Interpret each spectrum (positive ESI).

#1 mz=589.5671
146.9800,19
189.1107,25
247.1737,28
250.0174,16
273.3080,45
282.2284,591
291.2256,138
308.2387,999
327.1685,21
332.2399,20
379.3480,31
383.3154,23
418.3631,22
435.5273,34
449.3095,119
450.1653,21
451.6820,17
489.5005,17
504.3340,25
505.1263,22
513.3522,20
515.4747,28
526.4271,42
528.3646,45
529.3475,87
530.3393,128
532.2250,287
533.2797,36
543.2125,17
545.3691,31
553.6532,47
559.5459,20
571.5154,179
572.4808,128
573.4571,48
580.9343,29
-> Tentative composition C38H73N2O2+. A better scan would help confirm this. Retention time: 26.8 min.

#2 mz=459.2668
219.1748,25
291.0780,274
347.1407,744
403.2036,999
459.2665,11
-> Tentative composition C27H40O4P+. Retention time: 26.8 min.
Peaks: 459.2665 C27H40O4P+ (precursor); 403.2036 C23H32O4P+ loss of C4H8; 347.1407 C19H24O4P+; 291.0780 C15H16O4P+

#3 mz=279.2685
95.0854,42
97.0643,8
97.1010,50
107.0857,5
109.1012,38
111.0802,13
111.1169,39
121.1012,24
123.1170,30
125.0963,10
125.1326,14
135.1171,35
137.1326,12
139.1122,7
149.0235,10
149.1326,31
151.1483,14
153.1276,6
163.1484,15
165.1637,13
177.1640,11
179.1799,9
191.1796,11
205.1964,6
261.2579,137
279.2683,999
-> A weak lead: FA 19:1, C19H36O2, [M+H-H2O]+. Retention time: 26.9 min.
Peaks: 279.2683 C19H35O+ (precursor); 261.2579 C19H33+ loss of H2O; 191.1796 C14H23+ loss of C5H12O; 179.1799 C13H23+; 177.1640 C13H21+; 165.1637 C12H21+; 163.1484 C12H19+; 153.1276 C10H17O+; 151.1483 C11H19+; 149.1326 C11H17+; 139.1122 C9H15O+; 137.1326 C10H17+; 135.1171 C10H15+; 125.1326 C9H17+; 125.0963 C8H13O+; 123.1170 C9H15+; 121.1012 C9H13+; 111.1169 C8H15+; 111.0802 C7H11O+; 109.1012 C8H13+; 97.1010 C7H13+; 97.0643 C6H9O+; 95.0854 C7H11+

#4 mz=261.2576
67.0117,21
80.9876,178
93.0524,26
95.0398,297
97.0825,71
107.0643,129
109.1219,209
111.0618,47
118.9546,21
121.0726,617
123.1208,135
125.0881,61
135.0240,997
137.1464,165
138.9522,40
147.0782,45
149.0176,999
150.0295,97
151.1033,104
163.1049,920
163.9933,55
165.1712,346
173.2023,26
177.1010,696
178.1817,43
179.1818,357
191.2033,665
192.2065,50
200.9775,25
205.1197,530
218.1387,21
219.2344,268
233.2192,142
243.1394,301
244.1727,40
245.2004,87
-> Composition C19H33+; not identified further. A better scan would help confirm this. Much of the strong signal is not assigned to this ion. Retention time: 27.1 min.

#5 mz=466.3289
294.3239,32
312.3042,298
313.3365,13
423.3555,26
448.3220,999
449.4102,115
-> Composition C23H49NO6P+; not identified further. A better scan would help confirm this. Retention time: 27.2 min.

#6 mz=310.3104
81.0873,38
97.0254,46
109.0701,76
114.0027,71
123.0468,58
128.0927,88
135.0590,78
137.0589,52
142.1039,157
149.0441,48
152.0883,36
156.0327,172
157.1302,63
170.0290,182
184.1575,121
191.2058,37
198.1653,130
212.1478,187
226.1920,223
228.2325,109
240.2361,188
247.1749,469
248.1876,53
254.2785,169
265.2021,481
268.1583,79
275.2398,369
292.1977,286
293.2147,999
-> Tentative composition C20H40NO+. A better scan would help confirm this. Retention time: 27.3 min.

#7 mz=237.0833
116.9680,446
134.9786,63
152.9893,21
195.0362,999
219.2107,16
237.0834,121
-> Likely calcium adduct ion: CaC8H21O3S+. Retention time: 27.3 min.

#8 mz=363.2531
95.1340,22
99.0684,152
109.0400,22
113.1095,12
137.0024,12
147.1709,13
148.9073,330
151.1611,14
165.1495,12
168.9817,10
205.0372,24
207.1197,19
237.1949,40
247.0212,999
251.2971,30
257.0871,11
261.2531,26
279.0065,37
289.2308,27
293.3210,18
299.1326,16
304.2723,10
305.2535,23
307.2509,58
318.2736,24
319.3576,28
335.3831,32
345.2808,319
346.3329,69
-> Composition C22H35O4+; not identified further. A better scan would help confirm this. Much of the strong signal is not assigned to this ion. Retention time: 27.3 min.

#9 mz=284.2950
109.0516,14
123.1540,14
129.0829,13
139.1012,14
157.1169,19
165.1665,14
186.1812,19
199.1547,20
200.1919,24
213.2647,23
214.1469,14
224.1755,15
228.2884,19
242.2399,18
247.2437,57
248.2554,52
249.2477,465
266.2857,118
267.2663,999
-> Tentative composition C18H38NO+. Retention time: 27.6 min.

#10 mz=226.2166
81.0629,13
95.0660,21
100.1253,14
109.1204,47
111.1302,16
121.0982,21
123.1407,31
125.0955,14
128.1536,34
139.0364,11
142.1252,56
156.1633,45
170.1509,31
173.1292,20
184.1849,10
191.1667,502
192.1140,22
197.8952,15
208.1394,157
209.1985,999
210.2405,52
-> Composition C14H28NO+; not identified further. A better scan would help confirm this. Much of the strong signal is not assigned to this ion. Retention time: 27.6 min.

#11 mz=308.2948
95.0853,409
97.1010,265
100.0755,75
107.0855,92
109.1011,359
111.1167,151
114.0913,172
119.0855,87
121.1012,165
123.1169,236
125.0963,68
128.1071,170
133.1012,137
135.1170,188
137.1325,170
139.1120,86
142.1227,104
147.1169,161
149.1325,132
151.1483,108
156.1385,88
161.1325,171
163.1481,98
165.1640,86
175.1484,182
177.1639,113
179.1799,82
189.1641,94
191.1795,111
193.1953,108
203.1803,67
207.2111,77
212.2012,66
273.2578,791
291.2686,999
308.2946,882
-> Probably FA 20:2 amide, C20H37NO, as [M+H]+. Retention time: 27.8 min.
Peaks: 308.2946 C20H38NO+ (precursor); 291.2686 C20H35O+ loss of NH3; 273.2578 C20H33+ loss of H2O + NH3; 212.2012 C13H26NO+ loss of C7H12; 207.2111 C15H27+; 193.1953 C14H25+; 191.1795 C14H23+; 179.1799 C13H23+; 177.1639 C13H21+; 165.1640 C12H21+; 163.1481 C12H19+; 161.1325 C12H17+; 156.1385 C9H18NO+; 151.1483 C11H19+; 149.1325 C11H17+; 147.1169 C11H15+; 142.1227 C8H16NO+; 139.1120 C9H15O+; 137.1325 C10H17+; 135.1170 C10H15+; 133.1012 C10H13+; 128.1071 C7H14NO+; 125.0963 C8H13O+; 123.1169 C9H15+; 121.1012 C9H13+; 119.0855 C9H11+; 114.0913 C6H12NO+; 111.1167 C8H15+; 109.1011 C8H13+; 107.0855 C8H11+; 100.0755 C5H10NO+; 97.1010 C7H13+; 95.0853 C7H11+

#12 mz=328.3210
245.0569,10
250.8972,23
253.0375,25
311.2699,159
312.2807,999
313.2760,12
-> Composition C20H42NO2+; not identified further. Much of the strong signal is not assigned to this ion. Retention time: 27.9 min.

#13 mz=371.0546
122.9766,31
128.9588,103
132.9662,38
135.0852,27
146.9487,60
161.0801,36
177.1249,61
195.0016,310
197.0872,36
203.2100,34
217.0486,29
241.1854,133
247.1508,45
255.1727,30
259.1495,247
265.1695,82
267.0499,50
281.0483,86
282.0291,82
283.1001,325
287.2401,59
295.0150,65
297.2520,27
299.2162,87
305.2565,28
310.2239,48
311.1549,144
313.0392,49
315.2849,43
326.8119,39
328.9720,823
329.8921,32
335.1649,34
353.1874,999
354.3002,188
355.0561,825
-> Likely metal adduct ion. A better scan would help confirm this. Retention time: 27.9 min.

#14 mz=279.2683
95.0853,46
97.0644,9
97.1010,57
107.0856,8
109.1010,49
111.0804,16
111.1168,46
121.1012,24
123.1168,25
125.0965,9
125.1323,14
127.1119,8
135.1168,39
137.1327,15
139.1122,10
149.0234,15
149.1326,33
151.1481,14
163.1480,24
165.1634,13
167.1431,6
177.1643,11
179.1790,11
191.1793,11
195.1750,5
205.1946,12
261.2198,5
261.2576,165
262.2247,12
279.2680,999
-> A weak lead: FA 19:1, C19H36O2, [M+H-H2O]+. Retention time: 28.0 min.
Peaks: 279.2680 C19H35O+ (precursor); 261.2576 C19H33+ loss of H2O; 205.1946 C15H25+ loss of C4H10O; 191.1793 C14H23+ loss of C5H12O; 179.1790 C13H23+; 177.1643 C13H21+; 165.1634 C12H21+; 163.1480 C12H19+; 151.1481 C11H19+; 149.1326 C11H17+; 139.1122 C9H15O+; 137.1327 C10H17+; 135.1168 C10H15+; 127.1119 C8H15O+; 125.1323 C9H17+; 125.0965 C8H13O+; 123.1168 C9H15+; 121.1012 C9H13+; 111.1168 C8H15+; 111.0804 C7H11O+; 109.1010 C8H13+; 107.0856 C8H11+; 97.1010 C7H13+; 97.0644 C6H9O+; 95.0853 C7H11+

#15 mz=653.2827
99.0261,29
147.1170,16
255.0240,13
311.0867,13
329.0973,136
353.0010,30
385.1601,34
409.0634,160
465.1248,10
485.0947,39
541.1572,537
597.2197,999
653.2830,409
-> Losses from the precursor: C4H8 to 597.2197. Ranked ion formulas (unconfirmed): C36H40F3N2O6+ (95% of fragment height). The first would be C36H39F3N2O6 as [M+H]+. Assuming C36H40F3N2O6+: peaks explained: 597.2197 C32H32F3N2O6+, 541.1572 C28H24F3N2O6+. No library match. Retention time: 28.1 min.

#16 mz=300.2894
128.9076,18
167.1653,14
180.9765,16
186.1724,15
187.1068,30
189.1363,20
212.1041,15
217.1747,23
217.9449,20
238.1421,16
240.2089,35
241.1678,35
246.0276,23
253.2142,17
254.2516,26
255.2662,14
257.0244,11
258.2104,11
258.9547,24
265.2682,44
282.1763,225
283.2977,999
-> Composition C18H38NO2+; not identified further. Much of the strong signal is not assigned to this ion. Retention time: 28.3 min.

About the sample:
Organism or sample type: Homo sapiens
Mass spectrometer: LTQ Orbitrap Velos
Time: 3 hours
Method: lipidomics, positive mode
Treatment: MERS-CoV delta4b mutant infection
Material: Calu-3 2B4 cells
Title: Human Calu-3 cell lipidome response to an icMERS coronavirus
